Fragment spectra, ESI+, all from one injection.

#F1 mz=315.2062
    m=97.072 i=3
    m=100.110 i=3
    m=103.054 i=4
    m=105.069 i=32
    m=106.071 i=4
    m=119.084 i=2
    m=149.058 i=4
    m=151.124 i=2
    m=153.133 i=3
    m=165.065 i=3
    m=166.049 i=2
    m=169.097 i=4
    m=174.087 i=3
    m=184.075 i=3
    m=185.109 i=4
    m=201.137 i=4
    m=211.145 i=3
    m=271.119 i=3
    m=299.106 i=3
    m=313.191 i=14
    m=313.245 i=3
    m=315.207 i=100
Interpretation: C19H27N2O2+; most likely C19H26N2O2 as [M+H]+. No structure assigned. This scan alone may not settle the call. Confidence 0.76. Elutes at 177 s.
Assigned peaks: 103.054 C8H7+; 105.069 C8H9+; 165.065 C8H9N2O2+; 169.097 C8H13N2O2+; 184.075 C12H10NO+; 211.145 C11H19N2O2+; 315.207 precursor

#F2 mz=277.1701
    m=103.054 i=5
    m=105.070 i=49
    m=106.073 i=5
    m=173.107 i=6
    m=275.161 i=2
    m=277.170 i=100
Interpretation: Best ion formula, uncertain: C19H21N2+. This scan alone may not settle the call. Confidence 0.87. Elutes at 179 s.
Assigned peaks: 103.054 C8H7+; 105.070 C8H9+; 173.107 C11H13N2+; 277.170 precursor

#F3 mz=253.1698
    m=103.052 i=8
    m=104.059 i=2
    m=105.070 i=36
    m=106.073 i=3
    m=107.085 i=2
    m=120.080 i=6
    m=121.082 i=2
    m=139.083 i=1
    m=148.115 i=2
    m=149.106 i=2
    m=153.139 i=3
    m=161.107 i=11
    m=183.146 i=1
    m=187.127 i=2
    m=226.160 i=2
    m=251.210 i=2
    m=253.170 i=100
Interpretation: C17H21N2+; most likely C17H20N2 as [M+H]+. No structure assigned. Confidence 0.72. Elutes at 179 s.
Assigned peaks: 105.070 C8H9+; 107.085 C8H11+; 120.080 C8H10N+; 149.106 C9H13N2+; 153.139 C9H17N2+; 161.107 C10H13N2+ (C7H8 lost); 226.160 C16H20N+ (HCN lost); 253.170 precursor

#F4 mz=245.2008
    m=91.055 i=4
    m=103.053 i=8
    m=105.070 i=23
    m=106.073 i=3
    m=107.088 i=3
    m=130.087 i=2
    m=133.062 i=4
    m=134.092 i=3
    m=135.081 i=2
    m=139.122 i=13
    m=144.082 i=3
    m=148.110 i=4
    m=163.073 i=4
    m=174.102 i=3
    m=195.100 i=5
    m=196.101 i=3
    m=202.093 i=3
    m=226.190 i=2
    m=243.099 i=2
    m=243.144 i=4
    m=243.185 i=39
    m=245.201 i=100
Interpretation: C16H25N2+; most likely C16H24N2 as [M+H]+. No structure assigned. Elutes at 179 s.

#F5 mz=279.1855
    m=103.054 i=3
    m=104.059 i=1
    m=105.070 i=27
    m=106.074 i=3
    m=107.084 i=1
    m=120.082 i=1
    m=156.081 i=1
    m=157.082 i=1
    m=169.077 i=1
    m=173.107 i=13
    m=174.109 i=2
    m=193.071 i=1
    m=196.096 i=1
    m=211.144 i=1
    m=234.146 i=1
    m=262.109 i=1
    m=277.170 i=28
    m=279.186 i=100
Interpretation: C19H23N2+; most likely C19H22N2 as [M+H]+. No structure assigned. Confidence 0.84. Elutes at 180 s.
Assigned peaks: 103.054 C8H7+; 105.070 C8H9+; 173.107 C11H13N2+; 279.186 precursor

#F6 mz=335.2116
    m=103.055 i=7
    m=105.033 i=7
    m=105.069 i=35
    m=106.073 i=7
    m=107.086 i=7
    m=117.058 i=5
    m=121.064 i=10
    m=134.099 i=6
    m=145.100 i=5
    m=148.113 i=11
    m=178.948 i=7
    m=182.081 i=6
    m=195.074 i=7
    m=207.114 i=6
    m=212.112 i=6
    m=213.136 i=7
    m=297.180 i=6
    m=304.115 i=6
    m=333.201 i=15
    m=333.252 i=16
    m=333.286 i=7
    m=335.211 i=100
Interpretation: Best ion formula, uncertain: C22H27N2O+. Elutes at 181 s.

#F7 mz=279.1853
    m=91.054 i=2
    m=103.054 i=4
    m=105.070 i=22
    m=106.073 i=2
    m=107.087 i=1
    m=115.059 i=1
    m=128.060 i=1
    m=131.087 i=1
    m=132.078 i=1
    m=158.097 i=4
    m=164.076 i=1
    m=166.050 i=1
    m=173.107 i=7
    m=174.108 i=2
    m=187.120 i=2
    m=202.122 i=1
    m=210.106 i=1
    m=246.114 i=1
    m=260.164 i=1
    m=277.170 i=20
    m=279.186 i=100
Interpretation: C19H23N2+; most likely C19H22N2 as [M+H]+. No structure assigned. Confidence 0.83. Elutes at 182 s.
Assigned peaks: 91.054 C7H7+; 103.054 C8H7+; 105.070 C8H9+; 158.097 C11H12N+; 173.107 C11H13N2+; 279.186 precursor

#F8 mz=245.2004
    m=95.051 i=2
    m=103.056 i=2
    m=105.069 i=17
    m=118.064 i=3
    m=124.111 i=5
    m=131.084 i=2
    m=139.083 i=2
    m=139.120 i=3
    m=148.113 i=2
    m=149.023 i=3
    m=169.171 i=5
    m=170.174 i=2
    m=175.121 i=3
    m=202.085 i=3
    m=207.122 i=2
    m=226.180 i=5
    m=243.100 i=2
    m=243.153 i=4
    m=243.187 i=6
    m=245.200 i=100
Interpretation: Best ion formula, uncertain: C16H25N2+. This scan alone may not settle the call. Elutes at 182 s.

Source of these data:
Organism or sample type: Cyanobacteria
MS platform: maXis
Study: Cyanobacteria Plate 32 33 34
Tags: cyanobacterial extracts
Repository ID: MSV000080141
